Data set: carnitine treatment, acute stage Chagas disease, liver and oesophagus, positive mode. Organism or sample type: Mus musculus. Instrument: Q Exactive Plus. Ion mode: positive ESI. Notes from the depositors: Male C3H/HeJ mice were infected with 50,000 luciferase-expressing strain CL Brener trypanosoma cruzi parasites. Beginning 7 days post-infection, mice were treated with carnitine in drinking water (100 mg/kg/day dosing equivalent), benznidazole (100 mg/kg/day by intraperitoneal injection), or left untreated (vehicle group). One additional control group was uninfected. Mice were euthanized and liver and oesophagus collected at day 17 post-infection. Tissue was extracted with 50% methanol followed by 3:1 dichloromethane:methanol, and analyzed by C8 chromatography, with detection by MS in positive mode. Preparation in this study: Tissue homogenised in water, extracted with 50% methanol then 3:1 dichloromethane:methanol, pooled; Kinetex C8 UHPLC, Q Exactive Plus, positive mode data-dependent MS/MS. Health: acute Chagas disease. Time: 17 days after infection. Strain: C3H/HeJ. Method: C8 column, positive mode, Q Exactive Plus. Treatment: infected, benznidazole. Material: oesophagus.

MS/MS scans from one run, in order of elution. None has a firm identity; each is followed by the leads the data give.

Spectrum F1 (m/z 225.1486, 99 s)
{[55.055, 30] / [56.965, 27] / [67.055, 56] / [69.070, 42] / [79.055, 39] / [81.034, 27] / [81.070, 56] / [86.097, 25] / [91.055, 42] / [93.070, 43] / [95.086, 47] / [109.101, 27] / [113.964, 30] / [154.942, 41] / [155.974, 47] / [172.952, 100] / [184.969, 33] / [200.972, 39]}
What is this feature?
Low-mass fragments fit 109.101 C8H13+, 95.086 C7H11+, 93.070 C7H9+, 91.055 C7H7+, 86.097 C5H12N+, 81.070 C6H9+, 81.034 C5H5O+, 79.055 C6H7+, 69.070 C5H9+, 67.055 C5H7+, 55.055 C4H7+. Possible markers: 91.055 (benzyl or tropylium), 86.097 (leucine or isoleucine immonium).

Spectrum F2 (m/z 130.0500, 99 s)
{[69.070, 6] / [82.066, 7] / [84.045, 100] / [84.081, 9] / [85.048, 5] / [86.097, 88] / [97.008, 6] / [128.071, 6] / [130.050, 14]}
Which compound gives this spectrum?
Likely Pyroglutamic acid, O=C1CCC(C(=O)O)N1 or a close isomer (C5H7NO3, [M+H]+). Class: Carboxylic acids and derivatives. Confidence 0.77.
Possible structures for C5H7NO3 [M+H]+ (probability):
Pyroglutamic acid, O=C1CCC(C(=O)O)N1, p=0.38
4-hydroxy-2,3-dihydro-1H-pyrrole-2-carboxylic acid, O=C(O)C1CC(O)=CN1, p=0.03
not listed, p=0.59
Annotated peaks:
84.045 = C4H6NO+
130.050 = C5H8NO3+ precursor

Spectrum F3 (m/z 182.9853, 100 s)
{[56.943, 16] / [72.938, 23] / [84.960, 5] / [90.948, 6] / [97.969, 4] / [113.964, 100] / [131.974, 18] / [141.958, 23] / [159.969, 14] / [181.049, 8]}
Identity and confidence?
Reads as iron adduct ion (FeC5H7N2O2+). Confidence 0.76.

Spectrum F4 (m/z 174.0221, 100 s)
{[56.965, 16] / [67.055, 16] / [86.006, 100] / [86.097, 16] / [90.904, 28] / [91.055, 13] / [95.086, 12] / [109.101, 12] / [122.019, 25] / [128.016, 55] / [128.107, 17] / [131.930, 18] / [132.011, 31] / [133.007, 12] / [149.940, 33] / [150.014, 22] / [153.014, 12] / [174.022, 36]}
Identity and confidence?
Best ion formula, uncertain: C6H8NO3S+. A better scan would help confirm this.

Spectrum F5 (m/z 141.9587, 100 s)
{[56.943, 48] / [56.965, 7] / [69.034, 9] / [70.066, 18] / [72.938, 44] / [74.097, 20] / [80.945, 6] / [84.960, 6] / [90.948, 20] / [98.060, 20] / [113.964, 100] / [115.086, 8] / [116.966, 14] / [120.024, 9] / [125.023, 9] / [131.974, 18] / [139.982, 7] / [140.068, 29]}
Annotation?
Reads as iron adduct ion (FeC3H4NO2+). Confidence 0.97.

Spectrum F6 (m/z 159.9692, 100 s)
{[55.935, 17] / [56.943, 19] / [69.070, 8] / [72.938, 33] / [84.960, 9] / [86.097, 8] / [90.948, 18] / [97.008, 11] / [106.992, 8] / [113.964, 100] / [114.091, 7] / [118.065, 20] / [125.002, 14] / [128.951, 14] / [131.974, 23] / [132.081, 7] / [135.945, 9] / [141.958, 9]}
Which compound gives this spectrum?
Reads as iron adduct ion (FeC3H6NO3+). Confidence 0.97.

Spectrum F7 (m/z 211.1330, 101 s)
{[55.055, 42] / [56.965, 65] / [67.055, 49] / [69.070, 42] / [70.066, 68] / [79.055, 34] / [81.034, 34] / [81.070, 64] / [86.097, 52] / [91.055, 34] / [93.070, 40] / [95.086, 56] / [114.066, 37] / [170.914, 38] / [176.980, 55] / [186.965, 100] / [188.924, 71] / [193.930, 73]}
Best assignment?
Low-mass fragments fit 95.086 C7H11+, 93.070 C7H9+, 91.055 C7H7+, 86.097 C5H12N+, 81.070 C6H9+, 81.034 C5H5O+, 79.055 C6H7+, 69.070 C5H9+, 67.055 C5H7+, 55.055 C4H7+. Possible markers: 91.055 (benzyl or tropylium), 86.097 (leucine or isoleucine immonium).

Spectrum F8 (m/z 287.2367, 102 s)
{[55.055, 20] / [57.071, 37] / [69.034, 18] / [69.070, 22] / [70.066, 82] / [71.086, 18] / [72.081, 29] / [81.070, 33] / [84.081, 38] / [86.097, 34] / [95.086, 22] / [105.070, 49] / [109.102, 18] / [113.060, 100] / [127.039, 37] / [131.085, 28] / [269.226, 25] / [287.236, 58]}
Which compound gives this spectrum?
Losses from the precursor: H2O to 269.226. Low-mass fragments fit 131.085 C10H11+, 109.102 C8H13+, 105.070 C8H9+, 95.086 C7H11+, 86.097 C5H12N+, 84.081 C5H10N+, 81.070 C6H9+, 72.081 C4H10N+, 71.086 C5H11+, 70.066 C4H8N+, 69.070 C5H9+, 69.034 C4H5O+, 57.071 C4H9+, 55.055 C4H7+. Possible markers: 86.097 (leucine or isoleucine immonium), 84.081 (lysine or pipecolate immonium), 70.066 (proline immonium).

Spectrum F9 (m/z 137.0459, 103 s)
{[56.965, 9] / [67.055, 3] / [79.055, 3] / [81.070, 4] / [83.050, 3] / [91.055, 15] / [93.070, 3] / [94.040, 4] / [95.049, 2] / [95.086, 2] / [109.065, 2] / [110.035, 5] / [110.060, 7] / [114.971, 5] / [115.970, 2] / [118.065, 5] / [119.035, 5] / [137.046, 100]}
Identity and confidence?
C5H5N4O+; most likely C5H4N4O as [M+H]+. No structure assigned.

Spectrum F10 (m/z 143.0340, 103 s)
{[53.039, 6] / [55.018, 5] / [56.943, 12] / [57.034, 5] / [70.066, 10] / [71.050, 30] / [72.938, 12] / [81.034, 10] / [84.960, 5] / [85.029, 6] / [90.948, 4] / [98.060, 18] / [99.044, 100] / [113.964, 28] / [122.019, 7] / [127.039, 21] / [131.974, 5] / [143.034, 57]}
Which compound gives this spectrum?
Losses from the precursor: CO2 to 99.044. Low-mass fragments fit 127.039 C6H7O3+, 99.044 C5H7O2+, 85.029 C4H5O2+, 81.034 C5H5O+, 71.050 C4H7O+, 55.018 C3H3O+, 53.039 C4H5+.

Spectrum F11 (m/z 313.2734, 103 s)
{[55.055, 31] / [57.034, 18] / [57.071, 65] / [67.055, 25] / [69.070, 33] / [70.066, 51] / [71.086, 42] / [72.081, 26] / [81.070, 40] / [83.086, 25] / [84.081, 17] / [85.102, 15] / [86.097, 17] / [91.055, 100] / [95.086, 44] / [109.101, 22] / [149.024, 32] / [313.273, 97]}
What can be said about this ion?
Low-mass fragments fit 109.101 C8H13+, 95.086 C7H11+, 91.055 C7H7+, 86.097 C5H12N+, 85.102 C6H13+, 84.081 C5H10N+, 83.086 C6H11+, 81.070 C6H9+, 72.081 C4H10N+, 71.086 C5H11+, 70.066 C4H8N+, 69.070 C5H9+, 67.055 C5H7+, 57.071 C4H9+, 57.034 C3H5O+, 55.055 C4H7+. Possible markers: 91.055 (benzyl or tropylium), 86.097 (leucine or isoleucine immonium), 84.081 (lysine or pipecolate immonium).

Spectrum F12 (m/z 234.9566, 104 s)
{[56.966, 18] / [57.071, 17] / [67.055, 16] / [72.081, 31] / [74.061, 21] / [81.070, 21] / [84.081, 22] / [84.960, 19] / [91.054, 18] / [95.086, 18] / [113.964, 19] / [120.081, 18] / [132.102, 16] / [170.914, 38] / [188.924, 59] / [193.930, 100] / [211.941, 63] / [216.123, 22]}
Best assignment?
Reads as iron adduct ion (FeC5H8N2O3Cl+). A better scan would help confirm this. Confidence 0.77.

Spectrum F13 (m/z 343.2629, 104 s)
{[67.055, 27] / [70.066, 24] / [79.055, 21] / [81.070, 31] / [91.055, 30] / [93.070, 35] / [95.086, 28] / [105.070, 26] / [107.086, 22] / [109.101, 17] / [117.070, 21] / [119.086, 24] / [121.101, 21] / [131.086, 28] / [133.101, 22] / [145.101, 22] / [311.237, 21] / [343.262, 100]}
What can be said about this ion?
Low-mass fragments fit 145.101 C11H13+, 133.101 C10H13+, 131.086 C10H11+, 121.101 C9H13+, 119.086 C9H11+, 117.070 C9H9+, 109.101 C8H13+, 107.086 C8H11+, 105.070 C8H9+, 95.086 C7H11+, 93.070 C7H9+, 91.055 C7H7+, 81.070 C6H9+, 79.055 C6H7+, 70.066 C4H8N+, 67.055 C5H7+. Possible markers: 91.055 (benzyl or tropylium), 70.066 (proline immonium).

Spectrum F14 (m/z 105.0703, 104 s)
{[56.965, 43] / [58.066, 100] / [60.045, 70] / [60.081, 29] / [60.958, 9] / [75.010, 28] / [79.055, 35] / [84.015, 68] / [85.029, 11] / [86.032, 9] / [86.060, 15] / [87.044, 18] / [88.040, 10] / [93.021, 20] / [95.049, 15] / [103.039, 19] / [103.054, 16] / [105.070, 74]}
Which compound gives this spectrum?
Low-mass fragments fit 103.054 C8H7+, 79.055 C6H7+.

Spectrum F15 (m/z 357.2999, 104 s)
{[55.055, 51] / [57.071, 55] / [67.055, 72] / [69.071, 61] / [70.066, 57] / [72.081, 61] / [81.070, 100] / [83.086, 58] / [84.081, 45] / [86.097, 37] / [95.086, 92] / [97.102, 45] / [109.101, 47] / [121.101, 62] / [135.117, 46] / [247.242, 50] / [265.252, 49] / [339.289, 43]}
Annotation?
Low-mass fragments fit 135.117 C10H15+, 121.101 C9H13+, 109.101 C8H13+, 97.102 C7H13+, 95.086 C7H11+, 86.097 C5H12N+, 84.081 C5H10N+, 83.086 C6H11+, 81.070 C6H9+, 72.081 C4H10N+, 70.066 C4H8N+, 69.071 C5H9+, 67.055 C5H7+, 57.071 C4H9+, 55.055 C4H7+. Possible markers: 86.097 (leucine or isoleucine immonium), 84.081 (lysine or pipecolate immonium), 70.066 (proline immonium).

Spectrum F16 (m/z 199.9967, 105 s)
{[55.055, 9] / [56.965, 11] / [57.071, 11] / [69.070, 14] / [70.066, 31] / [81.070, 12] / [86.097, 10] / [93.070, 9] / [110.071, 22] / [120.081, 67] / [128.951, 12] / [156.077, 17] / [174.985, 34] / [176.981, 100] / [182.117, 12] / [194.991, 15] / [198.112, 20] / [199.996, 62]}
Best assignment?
Reads as iron adduct ion (FeC2H9N4O2Na+). A better scan would help confirm this. Confidence 0.91.

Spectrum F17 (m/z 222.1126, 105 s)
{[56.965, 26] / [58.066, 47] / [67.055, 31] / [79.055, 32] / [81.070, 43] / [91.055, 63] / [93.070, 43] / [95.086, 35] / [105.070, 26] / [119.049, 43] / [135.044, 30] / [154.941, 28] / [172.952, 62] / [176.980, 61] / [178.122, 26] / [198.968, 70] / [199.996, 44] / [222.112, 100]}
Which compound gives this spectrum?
C12H16NO3+; most likely C12H15NO3 as [M+H]+. No structure assigned. A better scan would help confirm this. Confidence 0.75.
Possible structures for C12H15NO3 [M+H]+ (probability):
3-phenyl-2-(propanoylamino)propanoic acid, CCC(=O)NC(Cc1ccccc1)C(=O)O, p=0.18
not listed, p=0.82
Annotated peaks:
58.066 = C3H8N+
67.055 = C5H7+
79.055 = C6H7+
81.070 = C6H9+
91.055 = C7H7+
93.070 = C7H9+
95.086 = C7H11+
105.070 = C8H9+
119.049 = C8H7O+
135.044 = C8H7O2+
178.122 = C11H16NO+
222.112 = C12H16NO3+ precursor

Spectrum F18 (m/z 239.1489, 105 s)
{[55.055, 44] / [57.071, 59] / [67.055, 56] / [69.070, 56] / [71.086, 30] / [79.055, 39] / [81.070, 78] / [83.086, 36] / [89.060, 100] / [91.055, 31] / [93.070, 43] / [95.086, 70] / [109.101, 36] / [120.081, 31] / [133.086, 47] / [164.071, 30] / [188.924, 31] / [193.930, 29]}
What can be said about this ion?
Low-mass fragments fit 120.081 C8H10N+, 89.060 C4H9O2+, 71.086 C5H11+, 69.070 C5H9+, 67.055 C5H7+, 57.071 C4H9+, 55.055 C4H7+. Possible markers: 120.081 (phenylalanine immonium), 89.060 (polyethylene glycol unit).

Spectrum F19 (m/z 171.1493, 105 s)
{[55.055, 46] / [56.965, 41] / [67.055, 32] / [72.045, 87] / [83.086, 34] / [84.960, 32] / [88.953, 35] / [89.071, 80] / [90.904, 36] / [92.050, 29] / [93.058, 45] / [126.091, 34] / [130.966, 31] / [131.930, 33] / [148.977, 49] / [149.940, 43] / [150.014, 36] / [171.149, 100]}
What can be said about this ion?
Best ion formula, uncertain: C9H19N2O+. Confidence 0.54.
Annotated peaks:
55.055 = C4H7+
67.055 = C5H7+
72.045 = C3H6NO+
83.086 = C6H11+
89.071 = C3H9N2O+
92.050 = C6H6N+
93.058 = C6H7N+•
126.091 = C7H12NO+
171.149 = C9H19N2O+ precursor

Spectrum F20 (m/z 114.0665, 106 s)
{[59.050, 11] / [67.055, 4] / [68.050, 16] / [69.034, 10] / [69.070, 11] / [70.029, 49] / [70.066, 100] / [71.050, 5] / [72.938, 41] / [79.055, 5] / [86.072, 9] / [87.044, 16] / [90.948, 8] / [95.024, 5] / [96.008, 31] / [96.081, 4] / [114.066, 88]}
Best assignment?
Best ion formula, uncertain: C4H8N3O+.

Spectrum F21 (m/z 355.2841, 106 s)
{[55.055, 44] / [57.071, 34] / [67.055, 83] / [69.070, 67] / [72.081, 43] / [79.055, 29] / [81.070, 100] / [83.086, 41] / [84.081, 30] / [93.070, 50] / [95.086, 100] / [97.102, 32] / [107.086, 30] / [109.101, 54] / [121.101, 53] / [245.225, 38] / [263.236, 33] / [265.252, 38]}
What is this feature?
Low-mass fragments fit 121.101 C9H13+, 109.101 C8H13+, 107.086 C8H11+, 97.102 C7H13+, 95.086 C7H11+, 93.070 C7H9+, 84.081 C5H10N+, 83.086 C6H11+, 81.070 C6H9+, 79.055 C6H7+, 72.081 C4H10N+, 69.070 C5H9+, 67.055 C5H7+, 55.055 C4H7+. Possible markers: 84.081 (lysine or pipecolate immonium).

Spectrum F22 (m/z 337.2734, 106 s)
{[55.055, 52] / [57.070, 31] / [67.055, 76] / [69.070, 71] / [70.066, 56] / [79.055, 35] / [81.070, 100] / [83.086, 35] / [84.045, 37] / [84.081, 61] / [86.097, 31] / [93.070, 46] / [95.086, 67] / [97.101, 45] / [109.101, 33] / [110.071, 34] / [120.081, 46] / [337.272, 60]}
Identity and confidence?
Low-mass fragments fit 120.081 C8H10N+, 110.071 C5H8N3+, 109.101 C8H13+, 97.101 C7H13+, 95.086 C7H11+, 93.070 C7H9+, 86.097 C5H12N+, 84.081 C5H10N+, 84.045 C4H6NO+, 83.086 C6H11+, 81.070 C6H9+, 79.055 C6H7+, 70.066 C4H8N+, 69.070 C5H9+, 67.055 C5H7+, 57.070 C4H9+, 55.055 C4H7+. Possible markers: 120.081 (phenylalanine immonium), 110.071 (histidine immonium), 86.097 (leucine or isoleucine immonium).

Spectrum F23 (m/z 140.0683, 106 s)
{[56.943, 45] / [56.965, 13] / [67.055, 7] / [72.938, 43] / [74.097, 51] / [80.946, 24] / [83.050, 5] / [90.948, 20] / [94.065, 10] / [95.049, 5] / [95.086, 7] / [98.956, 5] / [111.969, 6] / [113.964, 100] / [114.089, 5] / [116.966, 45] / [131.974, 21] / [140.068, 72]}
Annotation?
Reads as inorganic or metal-containing ion. A better scan would help confirm this. Confidence 0.78.

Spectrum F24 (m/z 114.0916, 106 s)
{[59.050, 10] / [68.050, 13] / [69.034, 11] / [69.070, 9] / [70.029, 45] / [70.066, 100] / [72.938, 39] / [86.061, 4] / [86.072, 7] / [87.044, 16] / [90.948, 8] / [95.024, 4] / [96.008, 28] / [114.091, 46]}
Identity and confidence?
C6H12NO+; most likely C6H11NO as [M+H]+. No structure assigned. Confidence 0.87.
Possible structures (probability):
Aminocaproic acid, NCCCCCC(=O)O as [M+H-H2O]+, p=0.07
2,4,5-trimethyl-2,5-dihydro-1,3-oxazole, CC1=NC(C)OC1C as [M+H]+, p=0.04
2-[[(1E)-buta-1,3-dienyl]amino]ethanol, C=CC=CNCCO as [M+H]+, p=0.03
not listed, p=0.86
Annotated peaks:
59.050 = C3H7O+
68.050 = C4H6N+
69.034 = C4H5O+
69.070 = C5H9+
70.029 = C3H4NO+
70.066 = C4H8N+
86.061 = C4H8NO+
114.091 = C6H12NO+ precursor

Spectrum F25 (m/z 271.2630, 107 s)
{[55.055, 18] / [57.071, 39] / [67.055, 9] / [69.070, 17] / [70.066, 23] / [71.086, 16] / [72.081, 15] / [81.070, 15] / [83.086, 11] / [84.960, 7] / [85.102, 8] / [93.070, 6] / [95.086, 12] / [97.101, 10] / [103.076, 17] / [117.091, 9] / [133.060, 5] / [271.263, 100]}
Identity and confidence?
Low-mass fragments fit 117.091 C6H13O2+, 103.076 C5H11O2+, 97.101 C7H13+, 85.102 C6H13+, 83.086 C6H11+, 71.086 C5H11+, 70.066 C4H8N+, 69.070 C5H9+, 67.055 C5H7+, 57.071 C4H9+, 55.055 C4H7+. Possible markers: 70.066 (proline immonium).
